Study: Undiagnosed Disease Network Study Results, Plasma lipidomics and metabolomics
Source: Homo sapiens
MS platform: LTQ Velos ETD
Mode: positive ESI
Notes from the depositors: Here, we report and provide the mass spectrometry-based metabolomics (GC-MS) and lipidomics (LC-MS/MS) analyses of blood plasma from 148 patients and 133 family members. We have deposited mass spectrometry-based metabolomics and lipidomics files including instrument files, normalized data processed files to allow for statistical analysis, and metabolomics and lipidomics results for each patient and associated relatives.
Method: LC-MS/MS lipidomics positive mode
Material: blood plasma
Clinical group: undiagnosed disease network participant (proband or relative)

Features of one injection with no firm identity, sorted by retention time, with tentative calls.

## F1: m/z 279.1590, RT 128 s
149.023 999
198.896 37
Likely formula C16H22O4 ([M+H]+, ion C16H23O4+). Likely class: Benzene and substituted derivatives. (p = 0.84).
Peak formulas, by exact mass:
  149.023: C8H5O3+
Ranked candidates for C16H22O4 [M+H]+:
  Dibutyl phthalate, CCCCOC(=O)c1ccccc1C(=O)OCCCC 0.29
  Diisobutyl phthalate, CC(C)COC(=O)c1ccccc1C(=O)OCC(C)C 0.09
  Octyl hydrogen phthalate, CCCCCCCCOC(=O)c1ccccc1C(=O)O 0.06
  other 0.56

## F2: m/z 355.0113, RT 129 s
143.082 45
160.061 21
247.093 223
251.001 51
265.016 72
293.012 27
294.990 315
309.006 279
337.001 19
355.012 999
Precursor loses CH2O2 to 309.006, C2H4O2 to 294.990. By mass alone: 143.082 C6H11N2O2+.

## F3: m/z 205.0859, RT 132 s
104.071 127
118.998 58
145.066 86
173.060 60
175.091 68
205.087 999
The ion is C12H13O3+. This scan alone may not settle the call.

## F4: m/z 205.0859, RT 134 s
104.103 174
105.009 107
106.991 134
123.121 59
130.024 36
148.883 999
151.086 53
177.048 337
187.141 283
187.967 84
The ion is C12H13O3+. This scan alone may not settle the call. Much of the strong signal is not assigned to this ion.

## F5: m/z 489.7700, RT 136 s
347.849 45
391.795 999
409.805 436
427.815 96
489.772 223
Reads as inorganic or metal-containing ion. (p = 0.80)

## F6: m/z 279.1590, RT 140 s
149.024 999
Likely formula C16H22O4 ([M+H]+, ion C16H23O4+). Likely class: Benzene and substituted derivatives. (p = 0.77).
Peak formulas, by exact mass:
  149.024: C8H5O3+
Ranked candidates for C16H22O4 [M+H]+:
  Dibutyl phthalate, CCCCOC(=O)c1ccccc1C(=O)OCCCC 0.27
  Diisobutyl phthalate, CC(C)COC(=O)c1ccccc1C(=O)OCC(C)C 0.08
  Octyl hydrogen phthalate, CCCCCCCCOC(=O)c1ccccc1C(=O)O 0.06
  other 0.59

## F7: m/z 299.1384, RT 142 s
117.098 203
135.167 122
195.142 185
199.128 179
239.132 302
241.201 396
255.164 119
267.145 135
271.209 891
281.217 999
Ion formula probably C17H19N2O3+. This scan alone may not settle the call. Much of the strong signal is not assigned to this ion.

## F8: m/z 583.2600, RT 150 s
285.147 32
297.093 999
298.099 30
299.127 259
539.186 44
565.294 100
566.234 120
Precursor loses NH3 to 566.234. Tentative formulas, best first: C24H44N2O12P+ 0.26.

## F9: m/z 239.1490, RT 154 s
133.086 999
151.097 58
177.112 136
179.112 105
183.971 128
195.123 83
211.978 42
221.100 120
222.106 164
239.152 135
Likely pentaethylene glycol, OCCOCCOCCOCCOCCO (C10H22O6, [M+H]+). Likely class: Organooxygen compounds. This scan alone may not settle the call. (p = 0.83).
Peak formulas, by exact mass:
  133.086: C6H13O3+
  151.097: C6H15O4+ (C4H8O2 lost)
  177.112: C8H17O4+ (C2H6O2 lost)
  195.123: C8H19O5+ (C2H4O lost)
Ranked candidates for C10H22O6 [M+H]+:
  pentaethylene glycol, OCCOCCOCCOCCOCCO 0.83
  other 0.17

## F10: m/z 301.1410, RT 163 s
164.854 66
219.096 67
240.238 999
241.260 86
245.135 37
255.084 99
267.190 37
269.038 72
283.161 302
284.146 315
Ion formula probably C16H22NaO4+. This scan alone may not settle the call. Much of the strong signal is not assigned to this ion.

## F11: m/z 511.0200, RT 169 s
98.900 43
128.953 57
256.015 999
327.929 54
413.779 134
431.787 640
Reads as inorganic or metal-containing ion. (p = 0.80)

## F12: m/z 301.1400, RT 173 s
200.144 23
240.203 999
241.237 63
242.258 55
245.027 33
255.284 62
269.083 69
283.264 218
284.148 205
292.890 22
Ion formula probably C16H22NaO4+. This ion alone may not settle the call. Much of the strong signal is not assigned to this ion.

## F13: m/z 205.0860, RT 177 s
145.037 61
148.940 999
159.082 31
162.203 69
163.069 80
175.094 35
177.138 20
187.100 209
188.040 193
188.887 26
Ion formula probably C12H13O3+. This scan alone may not settle the call. Much of the strong signal is not assigned to this ion.

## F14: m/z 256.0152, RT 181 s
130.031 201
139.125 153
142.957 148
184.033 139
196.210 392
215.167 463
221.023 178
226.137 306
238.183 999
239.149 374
Ion formula probably C9H8Cl2N5+. This scan alone may not settle the call. Much of the strong signal is not assigned to this ion.

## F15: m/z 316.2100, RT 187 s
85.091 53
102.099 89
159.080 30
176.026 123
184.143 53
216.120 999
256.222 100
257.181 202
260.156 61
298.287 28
Ion formula probably C16H30NO5+. This scan alone may not settle the call. Much of the strong signal is not assigned to this ion.

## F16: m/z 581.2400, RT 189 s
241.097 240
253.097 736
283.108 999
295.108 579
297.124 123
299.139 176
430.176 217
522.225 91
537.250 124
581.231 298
Likely formula C33H32N4O6 ([M+H]+, ion C33H33N4O6+). Likely class: Tetrapyrroles and derivatives. (p = 0.74).
Peak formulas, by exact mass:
  241.097: C14H13N2O2+
  253.097: C15H13N2O2+
  283.108: C16H15N2O3+
  295.108: C17H15N2O3+
  297.124: C17H17N2O3+
  299.139: C17H19N2O3+
  430.176: C25H24N3O4+
  537.250: C32H33N4O4+ (CO2 lost)
Ranked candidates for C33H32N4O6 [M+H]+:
  C#CC1=C(C)C(=O)NC1=Cc1[nH]c(C=C2N=C(C=C3NC(=O)C(C=C)=C3C)C(C)=C2CCC(=O)O)c(CCC(=O)O)c1C (in silico) 0.07
  C=CC1=C(C)C(=Cc2[nH]c(C=C3NC(=O)C(C=CC(=O)O)=C3C)c(C)c2C=C)N=C1C=C1NC(=O)C(CCC(=O)O)=C1C (in silico) 0.03
  other 0.90

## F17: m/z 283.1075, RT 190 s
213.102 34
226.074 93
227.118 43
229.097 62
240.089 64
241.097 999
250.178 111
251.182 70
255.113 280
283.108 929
Ion formula probably C16H15N2O3+. This scan alone may not settle the call. (p = 0.74).
Peak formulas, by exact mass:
  227.118: C14H15N2O+ (C2O2 lost)
  229.097: C13H13N2O2+ (C3H2O lost)
  241.097: C14H13N2O2+ (C2H2O lost)
  255.113: C15H15N2O2+ (CO lost)
  283.108: precursor

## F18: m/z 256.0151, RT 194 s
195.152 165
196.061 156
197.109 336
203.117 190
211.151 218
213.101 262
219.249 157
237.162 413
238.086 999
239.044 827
Ion formula probably C9H8Cl2N5+. Much of the strong signal is not assigned to this ion.

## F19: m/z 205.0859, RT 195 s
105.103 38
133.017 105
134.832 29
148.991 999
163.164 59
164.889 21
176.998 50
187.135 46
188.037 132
Ion formula probably C12H13O3+. This scan alone may not settle the call. Much of the strong signal is not assigned to this ion.

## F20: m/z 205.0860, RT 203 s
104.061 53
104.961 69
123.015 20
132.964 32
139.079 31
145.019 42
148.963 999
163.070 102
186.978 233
Ion formula probably C12H13O3+. This scan alone may not settle the call. Much of the strong signal is not assigned to this ion.

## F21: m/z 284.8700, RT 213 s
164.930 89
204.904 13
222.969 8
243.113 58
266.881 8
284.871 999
Reads as inorganic or metal-containing ion. (p = 0.65)

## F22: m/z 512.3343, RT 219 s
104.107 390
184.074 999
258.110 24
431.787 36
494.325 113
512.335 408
Tentatively the lipid LPC 16:0;O (C24H50NO8P, [M+H]+). (p = 0.99).
Peak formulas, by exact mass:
  104.107: C5H14NO+
  184.074: C5H15NO4P+
  494.325: C24H49NO7P+ (H2O lost)
  512.335: precursor

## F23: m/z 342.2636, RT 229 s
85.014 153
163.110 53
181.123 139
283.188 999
Ion formula probably C19H36NO4+. This scan alone may not settle the call.

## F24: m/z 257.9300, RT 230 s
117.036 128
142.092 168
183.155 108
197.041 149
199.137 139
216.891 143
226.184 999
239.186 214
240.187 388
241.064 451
Unknown.

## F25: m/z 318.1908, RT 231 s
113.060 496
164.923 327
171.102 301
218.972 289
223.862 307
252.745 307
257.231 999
The ion is C15H28NO6+. This scan alone may not settle the call.

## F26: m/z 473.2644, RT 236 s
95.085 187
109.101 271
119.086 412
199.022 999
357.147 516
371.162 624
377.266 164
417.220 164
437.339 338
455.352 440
By mass alone: 119.086 C9H11+, 109.101 C8H13+, 95.085 C7H11+.

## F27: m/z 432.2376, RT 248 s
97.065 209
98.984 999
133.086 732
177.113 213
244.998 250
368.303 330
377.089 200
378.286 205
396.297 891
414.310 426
By mass alone: 133.086 C6H13O3+, 97.065 C6H9O+. Commonly read as 133.086 (polyethylene glycol unit), though other structures fit.

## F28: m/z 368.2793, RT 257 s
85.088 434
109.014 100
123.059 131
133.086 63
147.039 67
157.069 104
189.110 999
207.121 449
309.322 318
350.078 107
Ion formula probably C21H38NO4+. Much of the strong signal is not assigned to this ion.

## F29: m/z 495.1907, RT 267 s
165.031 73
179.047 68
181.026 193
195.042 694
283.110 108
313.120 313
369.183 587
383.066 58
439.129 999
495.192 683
Precursor loses C4H8 to 439.129. Tentative formulas, best first: C21H37O9P2+ 0.78. If right, neutral C21H36O9P2, [M+H]+. If C21H37O9P2+: assigned ions: 439.129 C17H29O9P2+, 383.066 C13H21O9P2+, 369.183 C19H30O5P+, 313.120 C15H22O5P+, 283.110 C14H20O4P+, 195.042 C6H12O5P+, 181.026 C5H10O5P+, 179.047 C6H12O4P+, 165.031 C5H10O4P+.

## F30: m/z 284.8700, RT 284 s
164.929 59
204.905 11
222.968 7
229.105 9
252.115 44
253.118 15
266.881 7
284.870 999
Reads as inorganic or metal-containing ion. This scan alone may not settle the call. (p = 0.78)

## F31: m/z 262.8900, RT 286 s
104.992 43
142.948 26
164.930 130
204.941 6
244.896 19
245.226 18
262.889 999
Reads as inorganic or metal-containing ion. (p = 0.80)

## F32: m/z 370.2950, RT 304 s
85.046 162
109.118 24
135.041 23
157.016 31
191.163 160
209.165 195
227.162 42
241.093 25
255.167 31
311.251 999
Ion formula probably C21H40NO4+. This scan alone may not settle the call. Much of the strong signal is not assigned to this ion.

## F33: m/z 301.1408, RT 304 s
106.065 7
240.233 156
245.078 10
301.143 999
Ion formula probably C16H22NaO4+.

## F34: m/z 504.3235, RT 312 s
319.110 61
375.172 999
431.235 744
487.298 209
Ion formula probably C29H47NO4P+. (p = 0.59).
Peak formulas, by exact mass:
  319.110: C17H20O4P+
  375.172: C21H28O4P+
  431.235: C25H36O4P+ (C4H11N lost)
  487.298: C29H44O4P+ (NH3 lost)
Ranked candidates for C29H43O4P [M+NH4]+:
  CC(C)(C)c1cc2c(c(C(C)(C)C)c1)OP(=O)(O)Oc1c(cc(C(C)(C)C)cc1C(C)(C)C)C2 0.47
  other 0.53
